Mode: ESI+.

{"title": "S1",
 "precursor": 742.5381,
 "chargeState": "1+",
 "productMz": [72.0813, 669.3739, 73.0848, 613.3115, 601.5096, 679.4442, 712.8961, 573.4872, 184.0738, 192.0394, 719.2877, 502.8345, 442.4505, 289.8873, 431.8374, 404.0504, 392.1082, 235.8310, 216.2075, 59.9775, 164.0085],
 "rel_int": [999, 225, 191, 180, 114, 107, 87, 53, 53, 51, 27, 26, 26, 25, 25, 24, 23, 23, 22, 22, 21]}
[M+H]+ of C41H76NO8P; a weak lead is CCCCCCCCC=CCC=CCC=CCCCC(=O)OC(COC(=O)CCCCCCCCCCCCC)COP(=O)(O)OCCN(C)C or something close to it. Class: Glycerophospholipids. (p = 0.52). Eluted at 13.2 min.
Fragment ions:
- 72.0813 C4H10N+
- 184.0738 C5H15NO4P+
- 573.4872 C37H65O4+
Possible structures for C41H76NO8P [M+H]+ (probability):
- CCCCCCCCC=CCC=CCC=CCCCC(=O)OC(COC(=O)CCCCCCCCCCCCC)COP(=O)(O)OCCN(C)C, p=0.04
- CCCCC=CCCCCCCCC(=O)OC(COC(=O)CCCCCCCCCC=CCC=CCCCCC)COP(=O)(O)OCCN(C)C, p=0.04
- CCCCCC=CCC=CCCCCCCCC(=O)OC(COC(=O)CCCCCCCC=CCCCCCC)COP(=O)(O)OCCN(C)C, p=0.03
- not listed, p=0.89

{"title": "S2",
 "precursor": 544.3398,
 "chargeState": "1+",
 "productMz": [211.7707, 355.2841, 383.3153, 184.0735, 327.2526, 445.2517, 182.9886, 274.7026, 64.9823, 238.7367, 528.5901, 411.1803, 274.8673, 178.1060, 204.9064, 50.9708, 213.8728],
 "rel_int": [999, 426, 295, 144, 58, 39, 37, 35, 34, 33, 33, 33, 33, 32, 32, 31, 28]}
Best ion formula, uncertain: C28H51NO7P+. Eluted at 13.4 min.

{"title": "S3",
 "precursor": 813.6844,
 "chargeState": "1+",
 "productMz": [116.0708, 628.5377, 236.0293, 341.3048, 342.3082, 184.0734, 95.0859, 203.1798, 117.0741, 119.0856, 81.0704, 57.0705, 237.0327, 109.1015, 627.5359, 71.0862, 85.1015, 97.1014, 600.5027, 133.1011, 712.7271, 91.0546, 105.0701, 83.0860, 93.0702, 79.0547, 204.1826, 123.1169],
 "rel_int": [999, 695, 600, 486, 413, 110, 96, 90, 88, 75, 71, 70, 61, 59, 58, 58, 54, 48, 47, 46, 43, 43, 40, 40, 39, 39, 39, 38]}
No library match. Formula: undetermined. Low-mass fragments fit 119.0856 C9H11+, 116.0708 C5H10NO2+, 109.1015 C8H13+, 95.0859 C7H11+, 85.1015 C6H13+, 81.0704 C6H9+. Eluted at 13.3 min.

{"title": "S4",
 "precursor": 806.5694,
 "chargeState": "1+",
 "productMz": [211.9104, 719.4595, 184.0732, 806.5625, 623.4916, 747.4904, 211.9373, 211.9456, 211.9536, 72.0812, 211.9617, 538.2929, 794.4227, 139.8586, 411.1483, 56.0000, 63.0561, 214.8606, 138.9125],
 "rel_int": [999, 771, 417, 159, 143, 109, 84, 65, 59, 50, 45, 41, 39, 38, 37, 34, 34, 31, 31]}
Best ion formula, uncertain: C46H81NO8P+. Eluted at 13.2 min.

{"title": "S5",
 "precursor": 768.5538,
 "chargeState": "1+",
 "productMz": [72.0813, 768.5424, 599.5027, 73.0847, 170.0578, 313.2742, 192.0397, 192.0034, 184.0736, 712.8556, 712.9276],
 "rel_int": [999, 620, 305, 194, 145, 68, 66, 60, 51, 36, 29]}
[M+H]+ of C43H78NO8P; a weak lead is CCCCCC=CCC=CCC=CCC=CCCCC(=O)OC(COC(=O)CCCCCCCCCCCCCCC)COP(=O)(O)OCCN(C)C or something close to it. Class: Glycerophospholipids. (p = 0.53). Eluted at 13.4 min.
Fragment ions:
- 72.0813 C4H10N+
- 170.0578 C4H13NO4P+
- 184.0736 C5H15NO4P+
- 313.2742 C19H37O3+
- 599.5027 C39H67O4+
Possible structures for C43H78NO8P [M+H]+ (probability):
- CCCCCC=CCC=CCC=CCC=CCCCC(=O)OC(COC(=O)CCCCCCCCCCCCCCC)COP(=O)(O)OCCN(C)C, p=0.21
- CCCCCC=CCC=CCC=CCC=CCCCC(=O)OCC(COP(=O)(O)OCCN(C)C)OC(=O)CCCCCCCCCCCCCCC, p=0.19
- CCCCCC=CCC=CCCCCCCCC(=O)OCC(COP(=O)(O)OCCN(C)C)OC(=O)CCCCCCCC=CCC=CCCCCC, p=0.11
- not listed, p=0.49

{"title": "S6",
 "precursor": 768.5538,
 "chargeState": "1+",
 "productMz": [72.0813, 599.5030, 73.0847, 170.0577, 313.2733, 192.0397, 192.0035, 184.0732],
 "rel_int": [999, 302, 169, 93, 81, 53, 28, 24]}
[M+H]+ of C43H78NO8P; a weak lead is CCCCCC=CCC=CCC=CCC=CCCCC(=O)OC(COC(=O)CCCCCCCCCCCCCCC)COP(=O)(O)OCCN(C)C or something close to it. (p = 0.53). Eluted at 13.2 min.
Fragment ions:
- 72.0813 C4H10N+
- 170.0577 C4H13NO4P+
- 313.2733 C19H37O3+
- 599.5030 C39H67O4+
Possible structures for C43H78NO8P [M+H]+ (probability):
- CCCCCC=CCC=CCC=CCC=CCCCC(=O)OC(COC(=O)CCCCCCCCCCCCCCC)COP(=O)(O)OCCN(C)C, p=0.21
- CCCCCC=CCC=CCC=CCC=CCCCC(=O)OCC(COP(=O)(O)OCCN(C)C)OC(=O)CCCCCCCCCCCCCCC, p=0.19
- CCCCCC=CCC=CCCCCCCCC(=O)OCC(COP(=O)(O)OCCN(C)C)OC(=O)CCCCCCCC=CCC=CCCCCC, p=0.11
- not listed, p=0.49

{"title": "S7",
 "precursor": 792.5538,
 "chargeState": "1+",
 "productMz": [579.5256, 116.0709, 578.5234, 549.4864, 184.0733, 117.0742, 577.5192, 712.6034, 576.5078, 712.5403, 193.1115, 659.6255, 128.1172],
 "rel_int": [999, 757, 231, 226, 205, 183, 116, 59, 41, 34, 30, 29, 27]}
Best ion formula, uncertain: C45H79NO8P+. Eluted at 13.4 min.
Fragment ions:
- 116.0709 C5H10NO2+
- 184.0733 C5H15NO4P+
- 577.5192 C37H69O4+

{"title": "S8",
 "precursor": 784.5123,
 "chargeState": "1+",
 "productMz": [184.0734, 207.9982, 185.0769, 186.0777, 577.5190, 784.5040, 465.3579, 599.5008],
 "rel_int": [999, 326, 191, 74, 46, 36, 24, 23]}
A weak lead: PS 36:4, C42H74NO10P, [M+H]+. (p = 0.59). Eluted at 13.2 min.
Fragment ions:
- 184.0734 C5H15NO4P+
- 577.5190 C37H69O4+
- 784.5040 precursor

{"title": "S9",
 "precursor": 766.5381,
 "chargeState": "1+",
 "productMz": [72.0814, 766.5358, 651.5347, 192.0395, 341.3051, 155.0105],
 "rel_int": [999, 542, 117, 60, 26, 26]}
Best ion formula, uncertain: C43H77NO8P+. Class: Glycerophospholipids. This scan alone may not settle the call. (p = 0.88). Eluted at 13.4 min.
Fragment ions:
- 651.5347 C39H74NO4P+•
- 766.5358 precursor

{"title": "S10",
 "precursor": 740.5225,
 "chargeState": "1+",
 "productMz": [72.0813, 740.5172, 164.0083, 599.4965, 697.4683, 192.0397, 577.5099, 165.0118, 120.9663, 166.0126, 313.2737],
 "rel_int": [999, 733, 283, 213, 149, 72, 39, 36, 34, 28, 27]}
A weak lead: PE 34:1, C39H76NO8P, [M+Na]+. (p = 0.64). Eluted at 13.2 min.
Fragment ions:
- 72.0813 C4H10N+
- 164.0083 C2H8NNaO4P+
- 192.0397 C4H12NNaO4P+
- 740.5172 precursor

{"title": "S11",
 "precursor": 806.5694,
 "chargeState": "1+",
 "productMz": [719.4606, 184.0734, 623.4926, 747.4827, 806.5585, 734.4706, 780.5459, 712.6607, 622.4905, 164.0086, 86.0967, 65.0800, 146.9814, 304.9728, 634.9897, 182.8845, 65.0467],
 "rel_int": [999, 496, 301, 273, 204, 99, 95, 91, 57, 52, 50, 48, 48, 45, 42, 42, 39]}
Best ion formula, uncertain: C46H81NO8P+. Eluted at 13.2 min.

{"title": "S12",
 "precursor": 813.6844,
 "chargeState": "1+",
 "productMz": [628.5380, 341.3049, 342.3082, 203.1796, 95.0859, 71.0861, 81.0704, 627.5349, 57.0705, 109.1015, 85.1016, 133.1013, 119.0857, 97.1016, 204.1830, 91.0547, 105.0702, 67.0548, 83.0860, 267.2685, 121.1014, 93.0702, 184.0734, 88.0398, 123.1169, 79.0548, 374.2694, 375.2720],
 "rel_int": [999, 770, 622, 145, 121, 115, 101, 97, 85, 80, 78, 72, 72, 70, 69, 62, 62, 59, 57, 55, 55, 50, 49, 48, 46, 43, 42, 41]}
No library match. Formula: undetermined. Low-mass fragments fit 133.1013 C10H13+, 121.1014 C9H13+, 119.0857 C9H11+, 109.1015 C8H13+, 105.0702 C8H9+, 97.1016 C7H13+, 95.0859 C7H11+, 91.0547 C7H7+, 85.1016 C6H13+, 83.0860 C6H11+, 81.0704 C6H9+. Eluted at 13.2 min.

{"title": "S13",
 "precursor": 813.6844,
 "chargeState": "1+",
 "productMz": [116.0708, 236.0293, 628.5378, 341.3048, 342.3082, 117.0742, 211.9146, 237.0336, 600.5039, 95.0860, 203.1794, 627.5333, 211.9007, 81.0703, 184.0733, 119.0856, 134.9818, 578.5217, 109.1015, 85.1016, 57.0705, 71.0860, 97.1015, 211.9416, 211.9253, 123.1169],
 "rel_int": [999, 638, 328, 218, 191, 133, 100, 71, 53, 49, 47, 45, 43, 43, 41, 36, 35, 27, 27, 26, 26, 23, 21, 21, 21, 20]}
Best ion formula, uncertain: C47H94N2O6P+. The call may need more than this one scan. Eluted at 13.4 min.

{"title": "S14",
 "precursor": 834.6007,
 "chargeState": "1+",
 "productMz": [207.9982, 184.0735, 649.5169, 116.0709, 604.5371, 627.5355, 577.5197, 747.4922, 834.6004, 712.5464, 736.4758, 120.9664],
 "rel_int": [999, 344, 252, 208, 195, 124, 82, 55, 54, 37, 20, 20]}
Best ion formula, uncertain: C48H85NO8P+. Eluted at 13.4 min.

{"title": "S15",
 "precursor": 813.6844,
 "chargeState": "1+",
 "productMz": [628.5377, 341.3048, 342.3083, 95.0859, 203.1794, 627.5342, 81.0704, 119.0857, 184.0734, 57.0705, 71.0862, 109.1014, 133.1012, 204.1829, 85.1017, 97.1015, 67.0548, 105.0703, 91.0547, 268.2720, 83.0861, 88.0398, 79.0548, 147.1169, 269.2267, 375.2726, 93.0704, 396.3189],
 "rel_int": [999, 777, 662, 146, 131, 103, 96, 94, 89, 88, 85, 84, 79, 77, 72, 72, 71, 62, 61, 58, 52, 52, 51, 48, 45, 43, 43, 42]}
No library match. Formula: undetermined. Low-mass fragments fit 133.1012 C10H13+, 119.0857 C9H11+, 109.1014 C8H13+, 105.0703 C8H9+, 97.1015 C7H13+, 95.0859 C7H11+, 91.0547 C7H7+, 88.0398 C3H6NO2+, 85.1017 C6H13+, 83.0861 C6H11+, 81.0704 C6H9+. Eluted at 13.3 min.

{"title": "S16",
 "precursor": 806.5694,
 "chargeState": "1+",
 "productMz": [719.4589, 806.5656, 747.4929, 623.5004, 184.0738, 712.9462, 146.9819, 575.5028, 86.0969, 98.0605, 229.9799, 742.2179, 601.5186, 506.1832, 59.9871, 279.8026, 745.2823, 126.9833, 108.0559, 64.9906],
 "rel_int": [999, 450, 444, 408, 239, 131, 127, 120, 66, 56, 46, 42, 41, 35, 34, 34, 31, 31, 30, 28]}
Best ion formula, uncertain: C46H81NO8P+. Eluted at 13.4 min.

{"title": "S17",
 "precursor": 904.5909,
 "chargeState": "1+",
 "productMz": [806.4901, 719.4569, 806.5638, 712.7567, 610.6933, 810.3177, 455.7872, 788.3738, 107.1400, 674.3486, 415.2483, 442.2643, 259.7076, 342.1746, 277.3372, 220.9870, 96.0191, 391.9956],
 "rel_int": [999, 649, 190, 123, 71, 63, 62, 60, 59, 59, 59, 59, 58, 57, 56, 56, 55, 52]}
Best ion formula, uncertain: C47H87NO13P+. Eluted at 13.3 min.

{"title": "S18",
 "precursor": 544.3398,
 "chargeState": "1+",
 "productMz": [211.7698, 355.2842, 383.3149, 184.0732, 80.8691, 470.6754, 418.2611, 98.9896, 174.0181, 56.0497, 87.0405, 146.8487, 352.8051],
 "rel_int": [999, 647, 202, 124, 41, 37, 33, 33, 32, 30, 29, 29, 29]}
Best ion formula, uncertain: C28H51NO7P+. Eluted at 13.3 min.

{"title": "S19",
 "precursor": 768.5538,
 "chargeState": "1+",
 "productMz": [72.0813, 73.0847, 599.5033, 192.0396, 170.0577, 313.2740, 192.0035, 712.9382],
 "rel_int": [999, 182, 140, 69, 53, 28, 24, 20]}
[M+H]+ of C43H78NO8P; a weak lead is CCCCCC=CCC=CCC=CCC=CCCCC(=O)OC(COC(=O)CCCCCCCCCCCCCCC)COP(=O)(O)OCCN(C)C or something close to it. Class: Glycerophospholipids. (p = 0.53). Eluted at 13.3 min.
Fragment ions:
- 72.0813 C4H10N+
- 170.0577 C4H13NO4P+
- 599.5033 C39H67O4+
Possible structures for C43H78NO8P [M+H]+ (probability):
- CCCCCC=CCC=CCC=CCC=CCCCC(=O)OC(COC(=O)CCCCCCCCCCCCCCC)COP(=O)(O)OCCN(C)C, p=0.21
- CCCCCC=CCC=CCC=CCC=CCCCC(=O)OCC(COP(=O)(O)OCCN(C)C)OC(=O)CCCCCCCCCCCCCCC, p=0.19
- CCCCCC=CCC=CCCCCCCCC(=O)OCC(COP(=O)(O)OCCN(C)C)OC(=O)CCCCCCCC=CCC=CCCCCC, p=0.11
- not listed, p=0.49

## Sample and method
Organism: Saccharomyces cerevisiae
Instrument: Q Exactive
Method: LC-MS PRM, Q Exactive HF, C18 reverse phase
Material: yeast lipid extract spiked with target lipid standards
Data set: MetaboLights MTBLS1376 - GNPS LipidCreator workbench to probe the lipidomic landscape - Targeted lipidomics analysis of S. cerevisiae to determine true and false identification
